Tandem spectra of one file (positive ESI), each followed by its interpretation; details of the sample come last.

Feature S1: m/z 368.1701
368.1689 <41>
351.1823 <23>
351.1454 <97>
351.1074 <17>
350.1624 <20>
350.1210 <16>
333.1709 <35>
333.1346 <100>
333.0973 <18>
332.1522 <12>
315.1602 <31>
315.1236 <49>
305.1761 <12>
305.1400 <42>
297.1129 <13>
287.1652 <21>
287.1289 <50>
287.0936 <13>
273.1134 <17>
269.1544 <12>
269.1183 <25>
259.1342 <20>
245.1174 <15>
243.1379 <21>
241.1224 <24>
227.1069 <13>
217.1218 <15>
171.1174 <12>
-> Ion C18H26NO7+, likely [M+NH4]+ of C18H22O7; structure open. RT = 4.5 min

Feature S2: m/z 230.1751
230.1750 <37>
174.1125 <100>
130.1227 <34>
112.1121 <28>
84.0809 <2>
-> Likely Icaridin, CCC(C)OC(=O)N1CCCCC1CCO (C12H23NO3, [M+H]+). (p = 0.81). RT = 4.5 min.
Assigned peaks: 112.1121: C7H14N+ | 130.1227: C7H16NO+ (*N1CCCCC1CCO) | 174.1125: C8H16NO3+ (*OC(=O)N1CCCCC1CCO) | 230.1750: C12H24NO3+ precursor
Possible structures for C12H23NO3 [M+H]+ (probability): Icaridin, CCC(C)OC(=O)N1CCCCC1CCO, p=0.81 | not listed, p=0.19

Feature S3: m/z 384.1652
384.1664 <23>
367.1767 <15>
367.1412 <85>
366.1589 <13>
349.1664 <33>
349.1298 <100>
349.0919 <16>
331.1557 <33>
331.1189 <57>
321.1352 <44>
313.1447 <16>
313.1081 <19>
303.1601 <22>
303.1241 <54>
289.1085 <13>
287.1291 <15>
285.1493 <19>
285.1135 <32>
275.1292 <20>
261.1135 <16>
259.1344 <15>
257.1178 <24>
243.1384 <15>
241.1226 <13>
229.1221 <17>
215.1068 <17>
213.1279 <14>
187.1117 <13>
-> Ion C18H26NO8+, likely [M+NH4]+ of C18H22O8; structure open. RT = 4.0 min

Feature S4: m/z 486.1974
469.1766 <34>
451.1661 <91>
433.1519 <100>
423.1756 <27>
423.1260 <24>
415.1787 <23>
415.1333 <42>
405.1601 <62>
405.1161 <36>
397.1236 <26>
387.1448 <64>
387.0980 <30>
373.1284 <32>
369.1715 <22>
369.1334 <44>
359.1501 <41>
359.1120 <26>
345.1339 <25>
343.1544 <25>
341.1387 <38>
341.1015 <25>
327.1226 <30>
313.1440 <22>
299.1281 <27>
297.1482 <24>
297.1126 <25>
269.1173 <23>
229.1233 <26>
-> Ion C22H32NO11+, likely [M+NH4]+ of C22H28O11; structure open. (p = 0.91). RT = 4.2 min.
Assigned peaks: 229.1233: C15H17O2+ | 297.1482: C19H21O3+ | 313.1440: C19H21O4+ | 327.1226: C19H19O5+ | 341.1015: C19H17O6+ | 341.1387: C20H21O5+ | 343.1544: C20H23O5+ | 345.1339: C19H21O6+ | 359.1120: C19H19O7+ | 359.1501: C20H23O6+ | 369.1334: C21H21O6+ | 373.1284: C20H21O7+ | 387.1448: C21H23O7+ (CH9NO4 lost)

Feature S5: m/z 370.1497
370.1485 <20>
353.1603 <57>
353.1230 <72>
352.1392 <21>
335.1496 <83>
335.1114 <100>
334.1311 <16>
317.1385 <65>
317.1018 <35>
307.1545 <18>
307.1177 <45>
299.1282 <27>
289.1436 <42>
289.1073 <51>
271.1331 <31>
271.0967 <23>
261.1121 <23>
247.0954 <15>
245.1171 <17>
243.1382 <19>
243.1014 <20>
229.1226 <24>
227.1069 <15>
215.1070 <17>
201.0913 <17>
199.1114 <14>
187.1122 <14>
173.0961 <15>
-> The ion is C17H24NO8+. (p = 0.99). RT = 4.1 min.
Assigned peaks: 173.0961: C12H13O+ | 187.1122: C13H15O+ | 199.1114: C14H15O+ | 201.0913: C13H13O2+ | 215.1070: C14H15O2+ | 227.1069: C15H15O2+ | 229.1226: C15H17O2+ | 243.1014: C15H15O3+ | 243.1382: C16H19O2+ | 245.1171: C15H17O3+ | 261.1121: C15H17O4+ | 271.0967: C16H15O4+ (CH9NO4 lost) | 289.1073: C16H17O5+ (CH7NO3 lost) | 307.1177: C16H19O6+ (CH5NO2 lost) | 317.1018: C17H17O6+ (2 H2O + NH3 lost) | 352.1392: C17H22NO7+ (H2O lost) | 353.1230: C17H21O8+ (NH3 lost) | 370.1485: C17H24NO8+ precursor

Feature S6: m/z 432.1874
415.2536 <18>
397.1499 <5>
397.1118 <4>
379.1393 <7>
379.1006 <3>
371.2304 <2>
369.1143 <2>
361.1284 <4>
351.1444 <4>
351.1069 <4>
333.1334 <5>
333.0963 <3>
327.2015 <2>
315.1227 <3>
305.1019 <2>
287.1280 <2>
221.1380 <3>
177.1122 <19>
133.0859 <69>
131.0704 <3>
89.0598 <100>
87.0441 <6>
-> Ion formula probably C19H30NO10+. (p = 0.81). RT = 3.9 min.
Assigned peaks: 87.0441: C4H7O2+ | 89.0598: C4H9O2+ | 133.0859: C6H13O3+ | 177.1122: C8H17O4+ | 333.1334: C18H21O6+ (CH9NO4 lost) | 351.1069: C17H19O8+ (C2H11NO2 lost) | 379.1393: C19H23O8+ (2 H2O + NH3 lost) | 397.1499: C19H25O9+ (H2O + NH3 lost)

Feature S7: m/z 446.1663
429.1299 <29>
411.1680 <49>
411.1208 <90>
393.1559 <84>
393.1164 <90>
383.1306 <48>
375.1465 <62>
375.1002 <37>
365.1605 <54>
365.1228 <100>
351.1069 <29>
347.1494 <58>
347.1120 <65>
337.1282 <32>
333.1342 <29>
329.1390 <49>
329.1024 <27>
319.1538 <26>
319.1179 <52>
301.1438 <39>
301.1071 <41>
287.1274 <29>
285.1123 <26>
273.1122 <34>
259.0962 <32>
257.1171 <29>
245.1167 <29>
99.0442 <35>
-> Ion C19H28NO11+, likely [M+NH4]+ of C19H24O11; structure open. (p = 0.89). RT = 4.1 min.
Assigned peaks: 99.0442: C5H7O2+ | 245.1167: C15H17O3+ | 257.1171: C16H17O3+ | 273.1122: C16H17O4+ | 285.1123: C17H17O4+ | 287.1274: C17H19O4+ | 301.1071: C17H17O5+ | 301.1438: C18H21O4+ | 319.1179: C17H19O6+ | 319.1538: C18H23O5+ | 329.1024: C18H17O6+ | 333.1342: C18H21O6+ | 337.1282: C17H21O7+ | 347.1120: C18H19O7+ (CH9NO4 lost) | 351.1069: C17H19O8+ (C2H9NO3 lost) | 365.1228: C18H21O8+ (CH7NO3 lost)

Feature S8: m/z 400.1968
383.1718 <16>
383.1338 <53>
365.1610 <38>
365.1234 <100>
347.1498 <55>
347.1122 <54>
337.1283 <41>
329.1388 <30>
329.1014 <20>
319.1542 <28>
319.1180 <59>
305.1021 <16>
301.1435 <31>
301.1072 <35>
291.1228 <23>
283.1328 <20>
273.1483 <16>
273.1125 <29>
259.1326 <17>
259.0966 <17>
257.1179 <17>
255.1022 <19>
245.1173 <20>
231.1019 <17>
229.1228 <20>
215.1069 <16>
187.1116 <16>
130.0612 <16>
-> Ion C19H30NO8+, likely [M+NH4]+ of C19H26O8; structure open. (p = 0.94). RT = 4.1 min.
Assigned peaks: 187.1116: C13H15O+ | 215.1069: C14H15O2+ | 255.1022: C16H15O3+ | 257.1179: C16H17O3+ | 259.1326: C16H19O3+ | 273.1125: C16H17O4+ | 273.1483: C17H21O3+ | 283.1328: C18H19O3+ | 291.1228: C16H19O5+ | 301.1072: C17H17O5+ (C2H13NO3 lost) | 301.1435: C18H21O4+ (CH9NO4 lost) | 305.1021: C16H17O6+ (C3H13NO2 lost) | 319.1180: C17H19O6+ (C2H11NO2 lost) | 319.1542: C18H23O5+ (CH7NO3 lost) | 329.1388: C19H21O5+ (H9NO3 lost) | 337.1283: C17H21O7+ (C2H9NO lost) | 347.1498: C19H23O6+ (2 H2O + NH3 lost)

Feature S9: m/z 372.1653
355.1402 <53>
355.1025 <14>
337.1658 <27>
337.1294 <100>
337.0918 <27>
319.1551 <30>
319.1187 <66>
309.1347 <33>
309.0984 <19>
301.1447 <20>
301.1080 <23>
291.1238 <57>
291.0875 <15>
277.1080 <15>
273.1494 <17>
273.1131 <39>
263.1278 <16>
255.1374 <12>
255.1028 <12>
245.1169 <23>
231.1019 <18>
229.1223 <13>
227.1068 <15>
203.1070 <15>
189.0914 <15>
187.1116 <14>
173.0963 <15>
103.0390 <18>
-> Ion C17H26NO8+, likely [M+NH4]+ of C17H22O8; structure open. (p = 0.96). RT = 3.9 min.
Assigned peaks: 103.0390: C4H7O3+ | 173.0963: C12H13O+ | 187.1116: C13H15O+ | 189.0914: C12H13O2+ | 203.1070: C13H15O2+ | 227.1068: C15H15O2+ | 229.1223: C15H17O2+ | 231.1019: C14H15O3+ | 245.1169: C15H17O3+ | 263.1278: C15H19O4+ | 273.1131: C16H17O4+ (CH9NO4 lost) | 277.1080: C15H17O5+ (C2H9NO3 lost) | 291.1238: C16H19O5+ (CH7NO3 lost) | 301.1080: C17H17O5+ (H9NO3 lost) | 319.1187: C17H19O6+ (2 H2O + NH3 lost)

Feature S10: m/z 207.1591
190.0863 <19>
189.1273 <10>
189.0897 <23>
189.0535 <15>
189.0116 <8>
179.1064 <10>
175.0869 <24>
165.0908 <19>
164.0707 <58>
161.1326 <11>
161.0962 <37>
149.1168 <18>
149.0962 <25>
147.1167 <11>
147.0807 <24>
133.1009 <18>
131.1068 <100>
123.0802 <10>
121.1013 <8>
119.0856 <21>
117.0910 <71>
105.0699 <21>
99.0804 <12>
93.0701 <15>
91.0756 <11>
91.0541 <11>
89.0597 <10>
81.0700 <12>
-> Ion C10H23O4+, likely [M+H]+ of C10H22O4; structure open. RT = 4.5 min

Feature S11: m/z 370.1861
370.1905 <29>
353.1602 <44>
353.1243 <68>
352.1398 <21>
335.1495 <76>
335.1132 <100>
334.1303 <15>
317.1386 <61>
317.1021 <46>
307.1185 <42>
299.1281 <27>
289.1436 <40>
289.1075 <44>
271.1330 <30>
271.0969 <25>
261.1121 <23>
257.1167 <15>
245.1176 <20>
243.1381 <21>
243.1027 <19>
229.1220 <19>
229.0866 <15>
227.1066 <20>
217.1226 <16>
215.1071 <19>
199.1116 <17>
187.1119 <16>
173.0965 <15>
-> Ion C18H28NO7+, likely [M+NH4]+ of C18H24O7; structure open. (p = 0.97). RT = 3.9 min.
Assigned peaks: 173.0965: C12H13O+ | 187.1119: C13H15O+ | 199.1116: C14H15O+ | 217.1226: C14H17O2+ | 227.1066: C15H15O2+ | 229.1220: C15H17O2+ | 243.1381: C16H19O2+ | 245.1176: C15H17O3+ | 257.1167: C16H17O3+ | 261.1121: C15H17O4+ | 271.0969: C16H15O4+ (C2H13NO3 lost) | 271.1330: C17H19O3+ (CH9NO4 lost) | 289.1075: C16H17O5+ (C2H11NO2 lost) | 289.1436: C17H21O4+ (CH7NO3 lost) | 299.1281: C18H19O4+ (H9NO3 lost) | 307.1185: C16H19O6+ (C2H9NO lost) | 317.1386: C18H21O5+ (2 H2O + NH3 lost) | 335.1495: C18H23O6+ (H2O + NH3 lost) | 353.1602: C18H25O7+ (NH3 lost) | 370.1905: C18H28NO7+ precursor

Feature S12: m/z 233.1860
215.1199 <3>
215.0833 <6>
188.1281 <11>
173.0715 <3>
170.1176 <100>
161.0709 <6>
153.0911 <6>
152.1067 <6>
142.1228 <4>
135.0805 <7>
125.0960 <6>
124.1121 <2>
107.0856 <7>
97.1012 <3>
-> Ion C11H25N2O3+, likely [M+NH4]+ of C11H21NO3; structure open. (p = 0.86). RT = 4.1 min.
Assigned peaks: 107.0856: C8H11+ | 125.0960: C8H13O+ | 152.1067: C9H14NO+ (C2H11NO2 lost) | 170.1176: C9H16NO2+ (C2H9NO lost) | 188.1281: C9H18NO3+ (C2H7N lost)
Possible structures for C11H21NO3 [M+NH4]+ (probability): ethyl 9-amino-9-oxononanoate, CCOC(=O)CCCCCCCC(N)=O, p=0.11 | not listed, p=0.89

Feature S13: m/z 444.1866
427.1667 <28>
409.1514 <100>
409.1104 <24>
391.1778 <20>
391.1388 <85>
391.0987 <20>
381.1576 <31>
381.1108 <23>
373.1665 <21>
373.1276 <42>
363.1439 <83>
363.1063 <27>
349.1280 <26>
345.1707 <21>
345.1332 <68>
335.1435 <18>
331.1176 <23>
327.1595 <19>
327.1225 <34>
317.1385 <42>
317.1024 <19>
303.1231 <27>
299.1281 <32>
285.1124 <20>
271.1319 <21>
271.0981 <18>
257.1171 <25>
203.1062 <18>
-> Ion C20H30NO10+, likely [M+NH4]+ of C20H26O10; structure open. (p = 0.96). RT = 4.4 min.
Assigned peaks: 203.1062: C13H15O2+ | 285.1124: C17H17O4+ | 299.1281: C18H19O4+ | 303.1231: C17H19O5+ | 317.1024: C17H17O6+ | 317.1385: C18H21O5+ | 327.1225: C19H19O5+ | 331.1176: C18H19O6+ | 345.1332: C19H21O6+ (CH9NO4 lost) | 349.1280: C18H21O7+ (C2H9NO3 lost) | 363.1439: C19H23O7+ (CH7NO3 lost) | 373.1276: C20H21O7+ (H9NO3 lost) | 391.1388: C20H23O8+ (2 H2O + NH3 lost)

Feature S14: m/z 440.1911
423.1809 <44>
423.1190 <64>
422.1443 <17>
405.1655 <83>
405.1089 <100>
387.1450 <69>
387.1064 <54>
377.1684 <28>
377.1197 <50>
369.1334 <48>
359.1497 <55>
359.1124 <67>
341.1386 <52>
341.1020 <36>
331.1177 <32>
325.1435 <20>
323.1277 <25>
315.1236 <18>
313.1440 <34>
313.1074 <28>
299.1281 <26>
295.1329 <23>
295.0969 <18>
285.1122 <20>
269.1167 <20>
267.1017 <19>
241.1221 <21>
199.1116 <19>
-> Ion formula probably C21H30NO9+. This scan alone may not settle the call. (p = 0.84). RT = 3.9 min.
Assigned peaks: 199.1116: C14H15O+ | 241.1221: C16H17O2+ | 295.0969: C18H15O4+ | 295.1329: C19H19O3+ | 299.1281: C18H19O4+ | 313.1074: C18H17O5+ | 313.1440: C19H21O4+ | 315.1236: C18H19O5+ | 323.1277: C20H19O4+ | 325.1435: C20H21O4+ | 331.1177: C18H19O6+ | 341.1020: C19H17O6+ (C2H13NO3 lost) | 341.1386: C20H21O5+ (CH9NO4 lost) | 359.1124: C19H19O7+ (C2H11NO2 lost) | 359.1497: C20H23O6+ (CH7NO3 lost) | 369.1334: C21H21O6+ (H9NO3 lost) | 377.1684: C16H27NO9+• | 387.1450: C21H23O7+ (2 H2O + NH3 lost)

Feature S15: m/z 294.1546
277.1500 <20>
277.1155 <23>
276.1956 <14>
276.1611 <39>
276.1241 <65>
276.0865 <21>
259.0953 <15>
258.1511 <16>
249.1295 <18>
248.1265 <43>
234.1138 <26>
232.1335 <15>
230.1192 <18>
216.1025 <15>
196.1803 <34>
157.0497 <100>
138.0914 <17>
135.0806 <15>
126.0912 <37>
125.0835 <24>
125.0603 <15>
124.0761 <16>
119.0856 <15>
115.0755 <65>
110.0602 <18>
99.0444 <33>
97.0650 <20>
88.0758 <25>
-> Ion formula probably C12H24NO7+. This scan alone may not settle the call. (p = 0.80). RT = 4.6 min.
Assigned peaks: 88.0758: C4H10NO+ | 97.0650: C6H9O+ | 99.0444: C5H7O2+ | 110.0602: C6H8NO+ | 115.0755: C6H11O2+ | 119.0856: C9H11+ | 124.0761: C7H10NO+ | 125.0603: C7H9O2+ | 126.0912: C7H12NO+ | 135.0806: C9H11O+ | 138.0914: C8H12NO+ | 157.0497: C7H9O4+

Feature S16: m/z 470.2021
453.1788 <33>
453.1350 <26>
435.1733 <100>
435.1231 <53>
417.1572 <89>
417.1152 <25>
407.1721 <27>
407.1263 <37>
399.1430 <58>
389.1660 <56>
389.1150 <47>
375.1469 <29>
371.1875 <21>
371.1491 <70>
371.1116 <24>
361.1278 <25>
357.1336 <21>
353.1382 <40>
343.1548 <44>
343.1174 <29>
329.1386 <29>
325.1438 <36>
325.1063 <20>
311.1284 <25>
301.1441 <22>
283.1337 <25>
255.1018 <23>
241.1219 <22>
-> Ion C22H32NO10+, likely [M+NH4]+ of C22H28O10; structure open. (p = 0.95). RT = 4.5 min.
Assigned peaks: 241.1219: C16H17O2+ | 255.1018: C16H15O3+ | 301.1441: C18H21O4+ | 311.1284: C19H19O4+ | 325.1063: C19H17O5+ | 325.1438: C20H21O4+ | 329.1386: C19H21O5+ | 343.1174: C19H19O6+ | 343.1548: C20H23O5+ | 353.1382: C21H21O5+ | 357.1336: C20H21O6+ | 361.1278: C19H21O7+ | 371.1116: C20H19O7+ (C2H13NO3 lost) | 371.1491: C21H23O6+ (CH9NO4 lost) | 399.1430: C22H23O7+ (H9NO3 lost)

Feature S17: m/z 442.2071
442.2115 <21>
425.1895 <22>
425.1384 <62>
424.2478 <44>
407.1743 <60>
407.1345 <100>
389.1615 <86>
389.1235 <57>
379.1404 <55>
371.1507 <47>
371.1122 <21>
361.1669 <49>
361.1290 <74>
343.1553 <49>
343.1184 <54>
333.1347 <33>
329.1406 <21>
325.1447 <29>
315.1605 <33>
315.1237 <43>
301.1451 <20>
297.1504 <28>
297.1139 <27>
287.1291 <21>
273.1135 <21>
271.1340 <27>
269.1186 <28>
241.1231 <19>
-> Ion C21H32NO9+, likely [M+NH4]+ of C21H28O9; structure open. RT = 4.5 min

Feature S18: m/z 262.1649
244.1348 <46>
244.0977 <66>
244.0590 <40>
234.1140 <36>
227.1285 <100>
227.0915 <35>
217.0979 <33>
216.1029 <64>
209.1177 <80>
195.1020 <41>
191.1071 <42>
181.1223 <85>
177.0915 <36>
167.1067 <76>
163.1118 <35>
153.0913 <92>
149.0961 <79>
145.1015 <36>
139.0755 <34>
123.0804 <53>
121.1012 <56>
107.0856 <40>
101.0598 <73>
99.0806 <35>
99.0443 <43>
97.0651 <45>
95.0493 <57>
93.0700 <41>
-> Ion formula probably C12H24NO5+. (p = 0.57). RT = 4.7 min.
Assigned peaks: 93.0700: C7H9+ | 95.0493: C6H7O+ | 97.0651: C6H9O+ | 99.0443: C5H7O2+ | 99.0806: C6H11O+ | 101.0598: C5H9O2+ | 107.0856: C8H11+ | 121.1012: C9H13+ | 123.0804: C8H11O+ | 139.0755: C8H11O2+ | 145.1015: C11H13+ | 149.0961: C10H13O+ | 153.0913: C9H13O2+ | 163.1118: C11H15O+ (CH9NO4 lost) | 167.1067: C10H15O2+ (C2H9NO3 lost) | 177.0915: C11H13O2+ (CH11NO3 lost) | 181.1223: C11H17O2+ (CH7NO3 lost) | 191.1071: C12H15O2+ (H9NO3 lost) | 195.1020: C11H15O3+ (CH9NO2 lost) | 209.1177: C12H17O3+ (2 H2O + NH3 lost) | 227.1285: C12H19O4+ (H2O + NH3 lost)

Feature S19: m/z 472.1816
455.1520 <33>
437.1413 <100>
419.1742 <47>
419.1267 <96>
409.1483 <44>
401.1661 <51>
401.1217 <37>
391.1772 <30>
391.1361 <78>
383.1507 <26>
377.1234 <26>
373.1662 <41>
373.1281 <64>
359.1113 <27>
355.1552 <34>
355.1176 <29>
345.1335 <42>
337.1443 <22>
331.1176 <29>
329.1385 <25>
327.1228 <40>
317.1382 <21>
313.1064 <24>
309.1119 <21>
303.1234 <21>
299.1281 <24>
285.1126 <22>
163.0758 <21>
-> Ion C21H30NO11+, likely [M+NH4]+ of C21H26O11; structure open. (p = 0.96). RT = 4.4 min.
Assigned peaks: 163.0758: C10H11O2+ | 299.1281: C18H19O4+ | 303.1234: C17H19O5+ | 309.1119: C19H17O4+ | 313.1064: C18H17O5+ | 317.1382: C18H21O5+ | 327.1228: C19H19O5+ | 329.1385: C19H21O5+ | 331.1176: C18H19O6+ | 345.1335: C19H21O6+ | 355.1176: C20H19O6+ | 373.1281: C20H21O7+ (CH9NO4 lost) | 377.1234: C19H21O8+ (C2H9NO3 lost) | 409.1483: C20H25O9+ (CH5NO2 lost)

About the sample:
Source given for the study: environmental samples
MS platform: Q Exactive
Study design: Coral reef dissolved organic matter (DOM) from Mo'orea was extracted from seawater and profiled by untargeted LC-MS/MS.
Method: Q Exactive LC-MS/MS, PPL extract
Material: seawater DOM (PPL extract)
Setting: coral reef, Mo'orea
Project: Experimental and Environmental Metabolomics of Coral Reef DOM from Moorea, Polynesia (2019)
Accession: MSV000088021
